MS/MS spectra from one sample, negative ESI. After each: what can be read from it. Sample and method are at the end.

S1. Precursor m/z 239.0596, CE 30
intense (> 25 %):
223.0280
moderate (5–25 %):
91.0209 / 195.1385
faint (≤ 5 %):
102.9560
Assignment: Ranked ion formulas (unconfirmed): C11H12ClN2O2- (56% of fragment height); C8H15O6S- (63% of fragment height). Elutes at 16.8 min.

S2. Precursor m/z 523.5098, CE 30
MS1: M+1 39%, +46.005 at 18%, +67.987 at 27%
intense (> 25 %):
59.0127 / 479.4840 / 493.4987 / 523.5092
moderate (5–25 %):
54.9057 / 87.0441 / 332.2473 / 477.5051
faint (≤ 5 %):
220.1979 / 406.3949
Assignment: The ion is C34H67O3-. Elutes at 16.8 min.

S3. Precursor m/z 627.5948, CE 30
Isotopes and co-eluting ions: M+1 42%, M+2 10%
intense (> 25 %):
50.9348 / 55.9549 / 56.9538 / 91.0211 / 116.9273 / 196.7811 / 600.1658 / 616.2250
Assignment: Reads as inorganic or metal-containing ion. Elutes at 16.8 min.

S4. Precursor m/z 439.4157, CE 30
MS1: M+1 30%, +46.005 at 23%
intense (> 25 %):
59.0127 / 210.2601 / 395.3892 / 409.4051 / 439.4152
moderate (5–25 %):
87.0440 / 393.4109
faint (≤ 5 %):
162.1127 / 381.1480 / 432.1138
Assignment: The ion is C28H55O3-. Elutes at 16.8 min.

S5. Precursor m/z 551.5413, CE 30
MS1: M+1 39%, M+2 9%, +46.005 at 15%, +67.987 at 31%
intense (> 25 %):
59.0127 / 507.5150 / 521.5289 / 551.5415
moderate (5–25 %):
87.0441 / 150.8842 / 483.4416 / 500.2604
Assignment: The ion is C36H71O3-. Elutes at 16.8 min.

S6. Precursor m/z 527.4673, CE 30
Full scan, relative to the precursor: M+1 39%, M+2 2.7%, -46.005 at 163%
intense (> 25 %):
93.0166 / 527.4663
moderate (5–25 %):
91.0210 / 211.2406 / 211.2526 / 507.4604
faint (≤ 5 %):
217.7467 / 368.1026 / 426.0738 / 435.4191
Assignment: Ion formula probably C32H63O5-. This ion alone may not settle the call. Elutes at 16.9 min.

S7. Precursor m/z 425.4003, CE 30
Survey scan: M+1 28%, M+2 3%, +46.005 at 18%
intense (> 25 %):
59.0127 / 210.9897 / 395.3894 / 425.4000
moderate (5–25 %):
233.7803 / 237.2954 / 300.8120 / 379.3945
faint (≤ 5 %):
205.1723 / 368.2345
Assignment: The ion is C27H53O3-. Elutes at 16.9 min.

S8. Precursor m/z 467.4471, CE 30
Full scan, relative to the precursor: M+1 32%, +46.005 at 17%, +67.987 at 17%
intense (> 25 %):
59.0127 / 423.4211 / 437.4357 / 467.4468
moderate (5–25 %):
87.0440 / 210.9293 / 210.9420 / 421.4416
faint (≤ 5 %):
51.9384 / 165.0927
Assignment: Mass differences fit CH2O to 437.4357, CH2O2 to 421.4416. Elutes at 16.9 min.

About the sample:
MS platform: Thermo Q Exactive HF-X Orbitrap
Study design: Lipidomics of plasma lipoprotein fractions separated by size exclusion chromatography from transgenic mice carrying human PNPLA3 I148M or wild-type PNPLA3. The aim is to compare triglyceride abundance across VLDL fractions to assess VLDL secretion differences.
Sample: method: reversed phase C30, polarity switching; run type: pooled QC; sample source: Plasma VLDL Fraction; sec fraction: QC Pool; chromatography: Reversed phase; Thermo Accucore C30 (150 x 2.1 mm, 2.6 µm)
Study: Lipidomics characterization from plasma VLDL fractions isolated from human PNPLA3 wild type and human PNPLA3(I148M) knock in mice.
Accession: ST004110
